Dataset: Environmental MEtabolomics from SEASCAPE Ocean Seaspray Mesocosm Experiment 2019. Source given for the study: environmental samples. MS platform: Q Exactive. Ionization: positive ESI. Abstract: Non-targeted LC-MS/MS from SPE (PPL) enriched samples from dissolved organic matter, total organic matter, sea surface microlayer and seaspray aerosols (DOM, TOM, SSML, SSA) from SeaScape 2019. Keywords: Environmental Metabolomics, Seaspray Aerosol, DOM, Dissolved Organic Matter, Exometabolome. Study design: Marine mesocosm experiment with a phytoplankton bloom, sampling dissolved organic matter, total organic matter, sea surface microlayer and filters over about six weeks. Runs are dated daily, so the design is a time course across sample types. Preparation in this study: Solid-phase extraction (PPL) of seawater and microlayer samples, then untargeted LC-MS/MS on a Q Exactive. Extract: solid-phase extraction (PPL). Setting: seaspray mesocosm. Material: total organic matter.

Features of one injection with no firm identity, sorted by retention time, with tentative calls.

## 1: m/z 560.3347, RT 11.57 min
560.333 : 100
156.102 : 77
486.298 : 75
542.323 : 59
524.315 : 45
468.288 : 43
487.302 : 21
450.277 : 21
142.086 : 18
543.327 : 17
Precursor loses H2O to 542.323, 2 H2O to 524.315. Low-mass fragments fit 156.102 C8H14NO2+, 142.086 C7H12NO2+.

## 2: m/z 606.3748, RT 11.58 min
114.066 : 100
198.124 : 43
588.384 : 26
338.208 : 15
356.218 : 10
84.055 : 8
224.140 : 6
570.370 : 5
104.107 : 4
Formula candidates: C32H52N3O8+ (76% of fragment height). Low-mass fragments fit 114.066 C4H8N3O+, 84.055 C3H6N3+.

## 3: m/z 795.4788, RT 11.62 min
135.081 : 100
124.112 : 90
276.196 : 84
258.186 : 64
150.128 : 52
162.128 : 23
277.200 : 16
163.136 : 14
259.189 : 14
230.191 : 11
Low-mass fragments fit 162.128 C11H16N+, 150.128 C10H16N+, 135.081 C9H11O+, 124.112 C8H14N+.

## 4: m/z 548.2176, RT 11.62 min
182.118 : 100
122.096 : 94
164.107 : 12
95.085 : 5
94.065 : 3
Formula candidates: C20H38NO16+ (92% of fragment height); C24H40NO9P2+ (92% of fragment height); C33H30N3O5+ (92% of fragment height). If C20H38NO16+: peaks explained: 182.118 C10H16NO2+, 164.107 C10H14NO+, 122.096 C8H12N+, 95.085 C7H11+.

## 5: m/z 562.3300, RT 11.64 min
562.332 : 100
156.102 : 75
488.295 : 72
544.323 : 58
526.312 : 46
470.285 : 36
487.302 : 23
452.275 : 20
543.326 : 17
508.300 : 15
Low-mass fragments fit 156.102 C8H14NO2+.

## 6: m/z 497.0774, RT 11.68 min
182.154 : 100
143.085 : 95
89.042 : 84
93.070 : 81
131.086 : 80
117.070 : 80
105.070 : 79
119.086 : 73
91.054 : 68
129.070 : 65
Low-mass fragments fit 143.085 C11H11+, 131.086 C10H11+, 129.070 C10H9+, 119.086 C9H11+, 117.070 C9H9+, 105.070 C8H9+, 93.070 C7H9+, 91.054 C7H7+.

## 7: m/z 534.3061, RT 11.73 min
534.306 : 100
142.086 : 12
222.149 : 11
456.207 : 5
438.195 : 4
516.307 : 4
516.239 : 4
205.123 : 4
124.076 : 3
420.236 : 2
Low-mass fragments fit 142.086 C7H12NO2+, 124.076 C7H10NO+.

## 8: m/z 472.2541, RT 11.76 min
149.096 : 100 <C10H13O+>
121.101 : 66 <C9H13+>
107.049 : 65 <C7H7O+>
146.081 : 39 <C6H12NO3+>
88.039 : 34 <C3H6NO2+>
128.071 : 30 <C6H10NO2+>
114.055 : 24 <C5H8NO2+>
218.102 : 22 <C9H16NO5+>
93.070 : 18 <C7H9+>
96.044 : 18 <C5H6NO+>
Ion formula probably C23H38NO9+. (p = 0.77)
